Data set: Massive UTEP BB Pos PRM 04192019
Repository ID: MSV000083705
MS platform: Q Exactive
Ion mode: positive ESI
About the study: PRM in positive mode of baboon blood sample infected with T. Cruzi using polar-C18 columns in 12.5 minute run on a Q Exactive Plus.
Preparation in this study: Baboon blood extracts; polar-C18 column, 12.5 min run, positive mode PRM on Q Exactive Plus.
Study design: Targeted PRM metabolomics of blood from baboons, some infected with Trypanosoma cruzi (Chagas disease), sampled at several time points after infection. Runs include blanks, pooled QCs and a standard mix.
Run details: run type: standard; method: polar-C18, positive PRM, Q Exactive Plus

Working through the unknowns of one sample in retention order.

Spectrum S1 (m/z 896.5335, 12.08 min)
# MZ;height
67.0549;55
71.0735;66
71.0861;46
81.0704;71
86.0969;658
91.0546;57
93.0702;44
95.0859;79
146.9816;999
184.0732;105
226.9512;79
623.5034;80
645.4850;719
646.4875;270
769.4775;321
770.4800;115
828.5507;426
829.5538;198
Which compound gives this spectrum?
Fragments with one fitting formula: 95.0859 C7H11+, 91.0546 C7H7+, 86.0969 C5H12N+, 81.0704 C6H9+, 67.0549 C5H7+.

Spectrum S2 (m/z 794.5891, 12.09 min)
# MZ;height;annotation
86.0969;259;C5H12N+
124.9999;52;C2H6O4P+
146.9817;304;
184.0732;999;C5H15NO4P+
185.0768;44;
611.4998;48;C33H72O7P+
Annotation?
Tentatively the lipid PC O-34:1;O3 (C42H84NO10P, [M+H]+). Estimated probability 0.66.

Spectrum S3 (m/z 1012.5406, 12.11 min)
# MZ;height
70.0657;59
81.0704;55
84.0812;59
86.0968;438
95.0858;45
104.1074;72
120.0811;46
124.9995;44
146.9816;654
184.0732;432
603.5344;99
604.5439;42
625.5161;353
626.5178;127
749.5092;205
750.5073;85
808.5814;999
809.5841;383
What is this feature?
Fragments with one fitting formula: 104.1074 C5H14NO+, 86.0968 C5H12N+, 84.0812 C5H10N+, 81.0704 C6H9+, 70.0657 C4H8N+.

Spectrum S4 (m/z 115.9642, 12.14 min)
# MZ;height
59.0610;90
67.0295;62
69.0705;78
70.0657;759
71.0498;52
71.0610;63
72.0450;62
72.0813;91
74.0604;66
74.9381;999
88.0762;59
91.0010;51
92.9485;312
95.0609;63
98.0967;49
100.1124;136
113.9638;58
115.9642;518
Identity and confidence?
Probably not a sample metabolite as such: nickel adduct ion, NiC2H4NO+. Estimated probability 0.82.

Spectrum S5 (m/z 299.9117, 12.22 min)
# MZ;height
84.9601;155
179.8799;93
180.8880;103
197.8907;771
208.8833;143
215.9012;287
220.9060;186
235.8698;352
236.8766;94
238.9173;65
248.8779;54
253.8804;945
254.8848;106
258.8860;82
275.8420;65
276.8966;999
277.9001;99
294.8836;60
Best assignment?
Reads as inorganic or metal-containing ion. Estimated probability 0.80.

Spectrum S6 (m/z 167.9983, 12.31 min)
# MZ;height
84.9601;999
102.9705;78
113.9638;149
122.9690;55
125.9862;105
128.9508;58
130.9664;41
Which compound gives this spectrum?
Reads as inorganic or metal-containing ion. Estimated probability 0.80.

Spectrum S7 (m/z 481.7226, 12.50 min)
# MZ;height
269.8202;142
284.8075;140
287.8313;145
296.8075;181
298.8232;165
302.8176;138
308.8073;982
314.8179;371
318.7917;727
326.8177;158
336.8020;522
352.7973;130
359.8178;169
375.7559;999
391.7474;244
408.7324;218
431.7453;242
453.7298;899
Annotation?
Reads as inorganic or metal-containing ion. Estimated probability 0.80.
